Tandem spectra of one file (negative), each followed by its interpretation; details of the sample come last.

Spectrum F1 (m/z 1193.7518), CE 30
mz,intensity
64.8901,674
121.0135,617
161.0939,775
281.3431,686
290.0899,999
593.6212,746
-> Tentative composition C60H109N2O21-. (p = 0.59). RT 16.7 min.
Chance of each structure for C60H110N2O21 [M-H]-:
- GM3 d18:1/19:0, CCCCCCCCCCCCCC=CC(O)C(COC1OC(CO)C(OC2OC(CO)C(O)C(OC3(C(=O)O)CC(O)C(NC(C)=O)C(C(O)C(O)CO)O3)C2O)C(O)C1O)NC(=O)CCCCCCCCCCCCCCCCCC: 0.22
- GM3 d20:1/17:0, CCCCCCCCCCCCCCCC=CC(O)C(COC1OC(CO)C(OC2OC(CO)C(O)C(OC3(C(=O)O)CC(O)C(NC(C)=O)C(C(O)C(O)CO)O3)C2O)C(O)C1O)NC(=O)CCCCCCCCCCCCCCCC: 0.11
- none of these: 0.67
Annotated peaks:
- 121.0135 C3H5O5-
- 161.0939 C6H13N2O3-
- 290.0899 C14H14N2O5-•

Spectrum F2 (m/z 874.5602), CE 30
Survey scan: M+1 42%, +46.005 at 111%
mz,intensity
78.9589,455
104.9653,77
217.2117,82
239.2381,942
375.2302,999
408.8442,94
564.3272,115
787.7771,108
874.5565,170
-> Tentative composition C47H82NNaO10P-. This ion alone may not settle the call. (p = 0.65). RT 16.8 min.
Annotated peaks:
- 78.9589 O3P-
- 239.2381 C16H31O-
- 564.3272 C25H52NNaO9P-
- 874.5565 C47H82NNaO10P- (precursor)

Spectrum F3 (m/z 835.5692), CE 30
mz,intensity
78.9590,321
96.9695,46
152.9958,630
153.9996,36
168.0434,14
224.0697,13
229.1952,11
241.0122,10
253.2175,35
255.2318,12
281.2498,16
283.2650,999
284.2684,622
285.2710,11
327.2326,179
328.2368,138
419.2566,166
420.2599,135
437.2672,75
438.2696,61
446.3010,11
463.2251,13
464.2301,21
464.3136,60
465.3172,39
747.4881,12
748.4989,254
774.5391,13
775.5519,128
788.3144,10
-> Composition C47H81NO9P-; not identified further. What was isolated is the M+1 isotope of that ion. (p = 0.93) The spectrum may be mixed. RT 16.8 min.

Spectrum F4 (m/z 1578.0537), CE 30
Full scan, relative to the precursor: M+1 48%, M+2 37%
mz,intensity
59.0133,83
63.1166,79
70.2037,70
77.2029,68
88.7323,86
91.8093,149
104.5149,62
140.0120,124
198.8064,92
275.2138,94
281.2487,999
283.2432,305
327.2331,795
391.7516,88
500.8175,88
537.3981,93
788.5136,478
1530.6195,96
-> Lipid PE 40:7 (C45H76NO8P, [2M-H]-); chains and positions are not fixed. This ion alone may not settle the call. (p = 0.93). RT 16.8 min.
Annotated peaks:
- 59.0133 C2H3O2-
- 140.0120 C2H7NO4P-
- 281.2487 C18H33O2-

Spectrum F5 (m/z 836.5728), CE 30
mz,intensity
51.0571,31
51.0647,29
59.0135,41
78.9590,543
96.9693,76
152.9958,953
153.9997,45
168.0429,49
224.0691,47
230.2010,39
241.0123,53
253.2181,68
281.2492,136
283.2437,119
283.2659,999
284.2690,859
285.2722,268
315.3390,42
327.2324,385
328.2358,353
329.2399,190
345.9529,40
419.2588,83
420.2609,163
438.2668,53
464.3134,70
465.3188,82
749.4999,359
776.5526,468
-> Tentative composition C47H81NO9P-. What was isolated is the M+2 isotope of that ion. The spectrum may be mixed. RT 16.8 min.

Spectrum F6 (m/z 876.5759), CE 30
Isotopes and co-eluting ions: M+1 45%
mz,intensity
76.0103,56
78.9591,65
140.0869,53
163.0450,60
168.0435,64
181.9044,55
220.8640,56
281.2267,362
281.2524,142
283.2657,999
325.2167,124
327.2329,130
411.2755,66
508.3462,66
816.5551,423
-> Composition C49H83NO10P-; not identified further. RT 16.9 min.

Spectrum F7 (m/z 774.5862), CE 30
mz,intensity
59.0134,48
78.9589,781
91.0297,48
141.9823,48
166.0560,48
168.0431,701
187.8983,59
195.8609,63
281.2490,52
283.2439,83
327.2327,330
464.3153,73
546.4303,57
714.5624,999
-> Composition C42H82N2O8P-; not identified further. What was isolated is the M+1 isotope of that ion. (p = 0.91). RT 16.9 min.

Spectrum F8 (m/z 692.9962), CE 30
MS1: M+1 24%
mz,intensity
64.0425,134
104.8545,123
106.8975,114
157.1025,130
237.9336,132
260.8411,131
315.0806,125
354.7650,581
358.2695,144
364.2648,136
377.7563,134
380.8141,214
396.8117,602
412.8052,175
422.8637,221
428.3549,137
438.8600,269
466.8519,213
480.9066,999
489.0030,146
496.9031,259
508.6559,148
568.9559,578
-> Reads as inorganic or metal-containing ion. (p = 0.80). RT 17.0 min.

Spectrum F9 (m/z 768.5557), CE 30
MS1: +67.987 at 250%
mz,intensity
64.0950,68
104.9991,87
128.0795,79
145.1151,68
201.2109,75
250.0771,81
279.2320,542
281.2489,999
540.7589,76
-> Likely the lipid PE 38:3 (C43H80NO8P, [M-H]-). (p = 0.85). RT 17.0 min.
Annotated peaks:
- 279.2320 C18H31O2-
- 281.2489 C18H33O2-

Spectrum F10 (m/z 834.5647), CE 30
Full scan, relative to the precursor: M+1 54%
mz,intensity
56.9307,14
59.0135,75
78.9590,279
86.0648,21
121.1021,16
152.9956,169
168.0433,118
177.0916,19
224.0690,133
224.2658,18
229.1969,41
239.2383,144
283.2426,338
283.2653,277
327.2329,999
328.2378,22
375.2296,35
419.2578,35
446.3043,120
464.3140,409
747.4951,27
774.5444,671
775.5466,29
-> Likely the lipid PC O-38:7 (C46H80NO7P, [M+HCOO]-). (p = 0.76). RT 17.0 min.
Annotated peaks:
- 59.0135 C2H3O2-
- 78.9590 O3P-
- 152.9956 C3H6O5P-
- 168.0433 C4H11NO4P-
- 224.0690 C7H15NO5P-
- 229.1969 C17H25-
- 239.2383 C16H31O-
- 283.2426 C21H31-
- 327.2329 C22H31O2-
- 446.3043 C23H45NO5P-
- 464.3140 C23H47NO6P-
- 774.5444 C45H77NO7P-

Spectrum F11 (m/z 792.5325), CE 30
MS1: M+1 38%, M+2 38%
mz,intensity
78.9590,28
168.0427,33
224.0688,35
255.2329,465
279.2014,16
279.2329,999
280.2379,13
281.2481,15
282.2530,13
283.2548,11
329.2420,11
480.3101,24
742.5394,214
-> C42H80ClNO8P-; most likely C42H80NO8P as [M+Cl]-. No structure assigned. A better scan would help confirm this. (p = 0.83). RT 17.0 min.
Annotated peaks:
- 255.2329 C16H31O2-
- 279.2329 C18H31O2-

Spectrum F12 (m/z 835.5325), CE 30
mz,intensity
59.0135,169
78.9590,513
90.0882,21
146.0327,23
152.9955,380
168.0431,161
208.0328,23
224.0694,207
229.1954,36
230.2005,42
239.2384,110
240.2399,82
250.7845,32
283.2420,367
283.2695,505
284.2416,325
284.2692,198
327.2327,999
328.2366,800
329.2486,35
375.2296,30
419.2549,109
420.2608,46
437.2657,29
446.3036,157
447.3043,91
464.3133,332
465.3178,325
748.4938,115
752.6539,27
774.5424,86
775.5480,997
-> Composition C46H77NO10P-; not identified further. Class: Glycerophospholipids. What was isolated is the M+1 isotope of that ion. (p = 0.93) The spectrum may be mixed. RT 17.0 min.

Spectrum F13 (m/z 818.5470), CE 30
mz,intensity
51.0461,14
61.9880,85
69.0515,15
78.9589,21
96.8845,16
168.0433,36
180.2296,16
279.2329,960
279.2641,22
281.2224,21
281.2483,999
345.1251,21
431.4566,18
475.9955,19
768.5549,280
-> Tentative composition C44H82ClNO8P-. (p = 0.66). RT 17.1 min.
Annotated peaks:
- 279.2329 C18H31O2-
- 281.2483 C18H33O2-

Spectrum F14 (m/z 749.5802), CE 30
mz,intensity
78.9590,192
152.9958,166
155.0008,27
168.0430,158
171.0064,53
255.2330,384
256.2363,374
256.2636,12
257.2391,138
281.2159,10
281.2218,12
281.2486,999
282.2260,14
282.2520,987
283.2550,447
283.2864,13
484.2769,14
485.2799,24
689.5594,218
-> C40H82N2O8P-; most likely C39H81N2O6P as [M+HCOO]-. No structure assigned. A better scan would help confirm this. (p = 0.80) The spectrum may be mixed. RT 17.1 min.
Annotated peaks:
- 78.9590 O3P-
- 152.9958 C3H6O5P-
- 168.0430 C4H11NO4P-
- 171.0064 C3H8O6P-
- 255.2330 C16H31O2-
- 281.2486 C18H33O2-
- 689.5594 C38H78N2O6P-

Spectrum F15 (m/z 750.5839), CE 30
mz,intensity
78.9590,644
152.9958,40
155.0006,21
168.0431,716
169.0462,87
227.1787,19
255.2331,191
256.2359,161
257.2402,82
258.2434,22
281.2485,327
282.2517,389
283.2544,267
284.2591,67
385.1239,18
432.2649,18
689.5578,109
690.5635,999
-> Tentative composition C40H82N2O8P-. What was isolated is the M+1 isotope of that ion. The spectrum may be mixed. RT 17.2 min.

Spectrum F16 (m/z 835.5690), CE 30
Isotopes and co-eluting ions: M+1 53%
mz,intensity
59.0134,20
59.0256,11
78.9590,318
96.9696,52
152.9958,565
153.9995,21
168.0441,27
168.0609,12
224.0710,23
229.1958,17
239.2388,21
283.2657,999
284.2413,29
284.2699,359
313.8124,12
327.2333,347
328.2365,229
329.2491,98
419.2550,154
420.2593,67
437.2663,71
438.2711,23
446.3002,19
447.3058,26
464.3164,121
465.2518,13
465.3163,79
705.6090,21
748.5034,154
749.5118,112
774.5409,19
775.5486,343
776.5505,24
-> Composition C47H81NO9P-; not identified further. What was isolated is the M+1 isotope of that ion. RT 17.2 min.

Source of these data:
Instrument: Thermo Q Exactive Orbitrap
Study design: Heart lipidomics of wild type and CHCHD10 S55L heterozygous knock-in mice fed a control or high fat diet from in utero until 75 days. The study tests how high fat diet alters the heart lipid profile in mutant versus wild type mice.
Method: negative mode
Run type: pooled QC
This injection: sample source: Heart; genotype: WT; treatment: High Fat Diet
Dataset: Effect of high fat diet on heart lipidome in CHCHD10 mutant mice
